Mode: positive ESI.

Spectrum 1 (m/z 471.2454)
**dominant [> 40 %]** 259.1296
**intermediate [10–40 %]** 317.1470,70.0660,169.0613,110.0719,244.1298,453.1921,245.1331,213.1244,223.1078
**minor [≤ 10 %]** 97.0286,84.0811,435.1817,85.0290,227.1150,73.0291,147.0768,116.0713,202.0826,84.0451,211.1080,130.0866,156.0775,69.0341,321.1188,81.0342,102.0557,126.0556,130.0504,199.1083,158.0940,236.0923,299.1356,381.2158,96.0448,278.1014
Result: Fragments with one fitting formula: 169.0613 C7H9N2O3+, 156.0775 C6H10N3O2+, 147.0768 C5H11N2O3+, 130.0866 C6H12NO2+, 130.0504 C5H8NO3+, 126.0556 C6H8NO2+, 116.0713 C5H10NO2+, 110.0719 C5H8N3+, 102.0557 C4H8NO2+, 97.0286 C5H5O2+, 96.0448 C5H6NO+, 85.0290 C4H5O2+, 84.0811 C5H10N+, 84.0451 C4H6NO+, 81.0342 C5H5O+, 73.0291 C3H5O2+, 70.0660 C4H8N+, 69.0341 C4H5O+. Commonly read as 110.0719 (histidine immonium), 70.0660 (proline immonium), though other structures fit. No confident formula. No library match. It comes off at 4.8 min.

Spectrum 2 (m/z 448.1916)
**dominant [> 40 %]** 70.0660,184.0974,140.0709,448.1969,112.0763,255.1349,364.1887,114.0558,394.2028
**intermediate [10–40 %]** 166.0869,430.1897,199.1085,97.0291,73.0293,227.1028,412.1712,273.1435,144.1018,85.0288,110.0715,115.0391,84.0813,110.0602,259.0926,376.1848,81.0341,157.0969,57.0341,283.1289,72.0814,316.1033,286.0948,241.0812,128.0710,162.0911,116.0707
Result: Fragments with one fitting formula: 140.0709 C7H10NO2+, 128.0710 C6H10NO2+, 116.0707 C5H10NO2+, 115.0391 C5H7O3+, 114.0558 C5H8NO2+, 112.0763 C6H10NO+, 110.0715 C5H8N3+, 110.0602 C6H8NO+, 97.0291 C5H5O2+, 85.0288 C4H5O2+, 84.0813 C5H10N+, 81.0341 C5H5O+, 72.0814 C4H10N+, 70.0660 C4H8N+, 57.0341 C3H5O+. Commonly read as 110.0715 (histidine immonium), 84.0813 (lysine or pipecolate immonium), 70.0660 (proline immonium), though other structures fit. No confident formula. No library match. It comes off at 4.8 min.

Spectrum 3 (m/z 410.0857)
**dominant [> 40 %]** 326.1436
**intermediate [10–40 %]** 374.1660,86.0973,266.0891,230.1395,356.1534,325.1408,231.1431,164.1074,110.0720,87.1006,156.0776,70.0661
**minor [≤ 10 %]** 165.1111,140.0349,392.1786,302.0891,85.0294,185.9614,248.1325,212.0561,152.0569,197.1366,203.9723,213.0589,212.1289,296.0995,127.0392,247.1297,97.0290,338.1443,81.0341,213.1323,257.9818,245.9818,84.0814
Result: Fragments with one fitting formula: 164.1074 C10H14NO+, 156.0776 C6H10N3O2+, 140.0349 C6H6NO3+, 127.0392 C6H7O3+, 110.0720 C5H8N3+, 86.0973 C5H12N+. Commonly read as 86.0973 (leucine or isoleucine immonium), though other structures fit. No confident formula. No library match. It comes off at 4.8 min.

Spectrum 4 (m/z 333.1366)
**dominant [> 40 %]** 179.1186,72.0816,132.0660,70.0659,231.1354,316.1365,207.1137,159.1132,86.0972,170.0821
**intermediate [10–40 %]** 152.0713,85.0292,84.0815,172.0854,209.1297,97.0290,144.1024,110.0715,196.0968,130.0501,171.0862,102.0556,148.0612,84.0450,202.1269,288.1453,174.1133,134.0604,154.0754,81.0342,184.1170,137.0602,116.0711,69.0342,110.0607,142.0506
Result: Fragments with one fitting formula: 152.0713 C8H10NO2+, 132.0660 C5H10NO3+, 130.0501 C5H8NO3+, 116.0711 C5H10NO2+, 110.0715 C5H8N3+, 110.0607 C6H8NO+, 102.0556 C4H8NO2+, 97.0290 C5H5O2+, 86.0972 C5H12N+, 85.0292 C4H5O2+, 84.0815 C5H10N+, 84.0450 C4H6NO+, 81.0342 C5H5O+, 72.0816 C4H10N+, 70.0659 C4H8N+, 69.0342 C4H5O+. Commonly read as 110.0715 (histidine immonium), 86.0972 (leucine or isoleucine immonium), 84.0815 (lysine or pipecolate immonium), though other structures fit. No confident formula. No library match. It comes off at 4.8 min.

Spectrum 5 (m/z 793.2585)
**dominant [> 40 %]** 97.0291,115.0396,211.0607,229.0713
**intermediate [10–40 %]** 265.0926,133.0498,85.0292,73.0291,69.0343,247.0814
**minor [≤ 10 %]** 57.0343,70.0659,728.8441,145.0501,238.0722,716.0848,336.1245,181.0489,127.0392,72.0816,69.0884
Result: Fragments with one fitting formula: 145.0501 C6H9O4+, 127.0392 C6H7O3+, 115.0396 C5H7O3+, 97.0291 C5H5O2+, 85.0292 C4H5O2+, 73.0291 C3H5O2+, 72.0816 C4H10N+, 70.0659 C4H8N+, 69.0343 C4H5O+, 57.0343 C3H5O+. No confident formula. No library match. It comes off at 4.8 min.

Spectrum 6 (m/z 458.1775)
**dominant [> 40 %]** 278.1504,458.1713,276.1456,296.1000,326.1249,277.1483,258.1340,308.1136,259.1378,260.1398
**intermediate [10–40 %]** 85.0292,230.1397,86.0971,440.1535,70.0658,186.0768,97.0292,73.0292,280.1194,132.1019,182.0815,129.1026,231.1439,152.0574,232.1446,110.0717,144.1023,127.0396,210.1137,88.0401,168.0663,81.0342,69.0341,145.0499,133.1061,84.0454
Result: Fragments with one fitting formula: 168.0663 C8H10NO3+, 144.1023 C7H14NO2+, 129.1026 C6H13N2O+, 127.0396 C6H7O3+, 110.0717 C5H8N3+, 97.0292 C5H5O2+, 88.0401 C3H6NO2+, 86.0971 C5H12N+, 85.0292 C4H5O2+, 81.0342 C5H5O+, 73.0292 C3H5O2+, 70.0658 C4H8N+, 69.0341 C4H5O+. Commonly read as 110.0717 (histidine immonium), 86.0971 (leucine or isoleucine immonium), 70.0658 (proline immonium), though other structures fit. Tentative formulas, best first: C20H32N3O5S2+, score 0.16; C20H24N7O6+, score 0.11. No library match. It comes off at 4.9 min.

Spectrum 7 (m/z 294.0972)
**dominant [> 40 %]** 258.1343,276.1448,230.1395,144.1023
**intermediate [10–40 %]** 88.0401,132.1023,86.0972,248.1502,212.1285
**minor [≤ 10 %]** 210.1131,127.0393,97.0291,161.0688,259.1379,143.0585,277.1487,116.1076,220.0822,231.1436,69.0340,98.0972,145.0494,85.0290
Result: Best ion formula, uncertain: C14H16NO6+. This spectrum alone may not be enough to confirm it. Much of the strong signal is not assigned to this ion. It comes off at 4.9 min.

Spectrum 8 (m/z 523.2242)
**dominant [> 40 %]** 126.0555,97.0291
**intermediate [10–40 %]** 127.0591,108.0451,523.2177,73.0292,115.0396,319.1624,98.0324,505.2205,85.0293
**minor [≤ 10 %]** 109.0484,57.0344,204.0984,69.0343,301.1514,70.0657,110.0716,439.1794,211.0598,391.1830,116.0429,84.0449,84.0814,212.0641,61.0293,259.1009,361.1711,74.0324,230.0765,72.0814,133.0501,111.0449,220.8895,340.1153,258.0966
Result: Best ion formula, uncertain: C20H35N4O12+. (p = 0.86). It comes off at 4.9 min.
Fragment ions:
m/z 319.1624 C12H23N4O6+
m/z 204.0984 C7H14N3O4+
m/z 126.0555 C6H8NO2+
m/z 115.0396 C5H7O3+
m/z 110.0716 C5H8N3+
m/z 108.0451 C6H6NO+
m/z 97.0291 C5H5O2+
m/z 85.0293 C4H5O2+
m/z 73.0292 C3H5O2+
m/z 70.0657 C4H8N+
m/z 69.0343 C4H5O+
m/z 57.0344 C3H5O+

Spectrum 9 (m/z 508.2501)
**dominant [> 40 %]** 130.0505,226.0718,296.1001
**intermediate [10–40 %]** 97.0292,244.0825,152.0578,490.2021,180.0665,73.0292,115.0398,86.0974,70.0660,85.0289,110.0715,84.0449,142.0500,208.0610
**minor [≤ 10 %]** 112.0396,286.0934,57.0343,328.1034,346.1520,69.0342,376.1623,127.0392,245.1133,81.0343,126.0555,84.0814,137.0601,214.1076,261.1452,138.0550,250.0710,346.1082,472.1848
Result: Fragments with one fitting formula: 142.0500 C6H8NO3+, 130.0505 C5H8NO3+, 127.0392 C6H7O3+, 126.0555 C6H8NO2+, 115.0398 C5H7O3+, 112.0396 C5H6NO2+, 110.0715 C5H8N3+, 97.0292 C5H5O2+, 86.0974 C5H12N+, 85.0289 C4H5O2+, 84.0814 C5H10N+, 84.0449 C4H6NO+, 81.0343 C5H5O+, 73.0292 C3H5O2+, 69.0342 C4H5O+, 57.0343 C3H5O+. No confident formula. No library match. It comes off at 4.9 min.

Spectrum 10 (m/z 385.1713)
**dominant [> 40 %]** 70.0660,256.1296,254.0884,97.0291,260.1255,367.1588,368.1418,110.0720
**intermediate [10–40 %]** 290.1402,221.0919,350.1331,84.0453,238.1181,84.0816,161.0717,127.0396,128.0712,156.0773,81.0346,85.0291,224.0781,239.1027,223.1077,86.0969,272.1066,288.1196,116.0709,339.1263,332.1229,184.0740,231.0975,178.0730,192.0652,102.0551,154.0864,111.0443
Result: Neutral losses: C5H7NO3 to 256.1296. Fragments with one fitting formula: 156.0773 C6H10N3O2+, 128.0712 C6H10NO2+, 127.0396 C6H7O3+, 116.0709 C5H10NO2+, 111.0443 C6H7O2+, 110.0720 C5H8N3+, 102.0551 C4H8NO2+, 97.0291 C5H5O2+, 86.0969 C5H12N+, 85.0291 C4H5O2+, 84.0816 C5H10N+, 84.0453 C4H6NO+, 70.0660 C4H8N+. Commonly read as 110.0720 (histidine immonium), 84.0816 (lysine or pipecolate immonium), 84.0453 (glutamate or glutamine fragment), though other structures fit. No confident formula. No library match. It comes off at 4.9 min.

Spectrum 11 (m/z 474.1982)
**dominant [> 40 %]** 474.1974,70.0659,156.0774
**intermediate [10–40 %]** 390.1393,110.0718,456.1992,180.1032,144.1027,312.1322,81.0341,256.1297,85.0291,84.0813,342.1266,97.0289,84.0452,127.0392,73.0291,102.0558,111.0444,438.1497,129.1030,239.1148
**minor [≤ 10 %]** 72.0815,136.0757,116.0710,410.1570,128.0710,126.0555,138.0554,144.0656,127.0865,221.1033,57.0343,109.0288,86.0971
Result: Fragments with one fitting formula: 156.0774 C6H10N3O2+, 144.1027 C7H14NO2+, 144.0656 C6H10NO3+, 138.0554 C7H8NO2+, 129.1030 C6H13N2O+, 128.0710 C6H10NO2+, 127.0392 C6H7O3+, 126.0555 C6H8NO2+, 116.0710 C5H10NO2+, 111.0444 C6H7O2+, 110.0718 C5H8N3+, 109.0288 C6H5O2+, 102.0558 C4H8NO2+, 97.0289 C5H5O2+, 86.0971 C5H12N+, 85.0291 C4H5O2+, 84.0813 C5H10N+, 84.0452 C4H6NO+, 81.0341 C5H5O+, 73.0291 C3H5O2+, 72.0815 C4H10N+, 70.0659 C4H8N+. Commonly read as 110.0718 (histidine immonium), 86.0971 (leucine or isoleucine immonium), 84.0813 (lysine or pipecolate immonium), though other structures fit. No confident formula. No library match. It comes off at 4.9 min.

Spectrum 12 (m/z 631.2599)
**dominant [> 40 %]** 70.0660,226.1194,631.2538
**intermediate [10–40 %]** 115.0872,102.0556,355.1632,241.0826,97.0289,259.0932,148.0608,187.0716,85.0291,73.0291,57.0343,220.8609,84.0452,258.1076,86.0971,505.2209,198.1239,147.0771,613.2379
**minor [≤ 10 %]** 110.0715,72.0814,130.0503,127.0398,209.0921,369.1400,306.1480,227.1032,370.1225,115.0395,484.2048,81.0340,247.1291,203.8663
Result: Fragments with one fitting formula: 147.0771 C5H11N2O3+, 130.0503 C5H8NO3+, 127.0398 C6H7O3+, 115.0872 C5H11N2O+, 115.0395 C5H7O3+, 110.0715 C5H8N3+, 102.0556 C4H8NO2+, 97.0289 C5H5O2+, 86.0971 C5H12N+, 85.0291 C4H5O2+, 84.0452 C4H6NO+, 81.0340 C5H5O+, 73.0291 C3H5O2+, 72.0814 C4H10N+, 70.0660 C4H8N+, 57.0343 C3H5O+. Commonly read as 70.0660 (proline immonium), though other structures fit. No confident formula. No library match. It comes off at 4.9 min.

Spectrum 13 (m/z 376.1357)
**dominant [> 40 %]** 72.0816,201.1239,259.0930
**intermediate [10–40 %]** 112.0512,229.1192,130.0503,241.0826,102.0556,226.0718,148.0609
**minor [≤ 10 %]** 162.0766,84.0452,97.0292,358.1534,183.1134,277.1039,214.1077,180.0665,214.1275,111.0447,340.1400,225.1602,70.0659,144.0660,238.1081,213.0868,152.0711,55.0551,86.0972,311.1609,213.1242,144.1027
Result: Fragments with one fitting formula: 148.0609 C5H10NO4+, 130.0503 C5H8NO3+, 112.0512 C4H6N3O+, 102.0556 C4H8NO2+, 97.0292 C5H5O2+, 84.0452 C4H6NO+, 72.0816 C4H10N+. No confident formula. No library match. It comes off at 4.9 min.

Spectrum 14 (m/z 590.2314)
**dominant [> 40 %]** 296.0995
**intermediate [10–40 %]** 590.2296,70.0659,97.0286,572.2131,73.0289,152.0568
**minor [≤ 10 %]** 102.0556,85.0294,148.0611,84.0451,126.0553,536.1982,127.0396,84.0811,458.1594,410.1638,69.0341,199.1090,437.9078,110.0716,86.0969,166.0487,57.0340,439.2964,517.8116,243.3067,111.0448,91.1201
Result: Fragments with one fitting formula: 148.0611 C5H10NO4+, 127.0396 C6H7O3+, 126.0553 C6H8NO2+, 110.0716 C5H8N3+, 102.0556 C4H8NO2+, 97.0286 C5H5O2+, 86.0969 C5H12N+, 84.0811 C5H10N+, 84.0451 C4H6NO+, 73.0289 C3H5O2+, 70.0659 C4H8N+, 69.0341 C4H5O+, 57.0340 C3H5O+. Commonly read as 70.0659 (proline immonium), though other structures fit. No confident formula. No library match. It comes off at 4.9 min.

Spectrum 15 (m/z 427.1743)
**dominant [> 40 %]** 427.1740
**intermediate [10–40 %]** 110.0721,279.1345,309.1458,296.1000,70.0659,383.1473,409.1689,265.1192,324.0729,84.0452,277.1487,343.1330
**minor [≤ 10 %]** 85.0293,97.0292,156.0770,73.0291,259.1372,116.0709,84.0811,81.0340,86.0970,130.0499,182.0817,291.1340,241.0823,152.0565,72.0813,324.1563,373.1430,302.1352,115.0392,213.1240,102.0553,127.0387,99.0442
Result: Fragments with one fitting formula: 156.0770 C6H10N3O2+, 116.0709 C5H10NO2+, 115.0392 C5H7O3+, 110.0721 C5H8N3+, 102.0553 C4H8NO2+, 99.0442 C5H7O2+, 97.0292 C5H5O2+, 86.0970 C5H12N+, 85.0293 C4H5O2+, 84.0811 C5H10N+, 84.0452 C4H6NO+, 81.0340 C5H5O+, 73.0291 C3H5O2+, 72.0813 C4H10N+, 70.0659 C4H8N+. Commonly read as 110.0721 (histidine immonium), 86.0970 (leucine or isoleucine immonium), 84.0811 (lysine or pipecolate immonium), though other structures fit. No confident formula. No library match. It comes off at 4.9 min.

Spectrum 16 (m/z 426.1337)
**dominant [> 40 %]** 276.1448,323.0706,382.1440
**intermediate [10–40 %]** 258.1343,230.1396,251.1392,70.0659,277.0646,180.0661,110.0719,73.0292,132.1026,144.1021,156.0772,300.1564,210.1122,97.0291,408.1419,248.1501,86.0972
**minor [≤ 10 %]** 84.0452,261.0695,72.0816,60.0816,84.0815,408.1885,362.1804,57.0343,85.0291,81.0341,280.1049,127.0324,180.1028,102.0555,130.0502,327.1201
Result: Fragments with one fitting formula: 156.0772 C6H10N3O2+, 144.1021 C7H14NO2+, 132.1026 C6H14NO2+, 130.0502 C5H8NO3+, 110.0719 C5H8N3+, 102.0555 C4H8NO2+, 97.0291 C5H5O2+, 86.0972 C5H12N+, 85.0291 C4H5O2+, 84.0815 C5H10N+, 84.0452 C4H6NO+, 81.0341 C5H5O+, 73.0292 C3H5O2+, 72.0816 C4H10N+, 70.0659 C4H8N+, 60.0816 C3H10N+, 57.0343 C3H5O+. Commonly read as 110.0719 (histidine immonium), 70.0659 (proline immonium), though other structures fit. Tentative formulas, best first: C18H24N3O7S+, score 0.11. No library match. It comes off at 4.9 min.

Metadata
Source given for the study: cereal vinegar sediment (food)
MS platform: Q Exactive HF-X
Material: cereal vinegar sediment
Method: positive mode, HSS T3, Q Exactive HF-X
Extract: 80% methanol
Title: LC-MS raw data for cereal vinegar sediments
Keywords: cereal vinegar sediment, LC-MS
Accession: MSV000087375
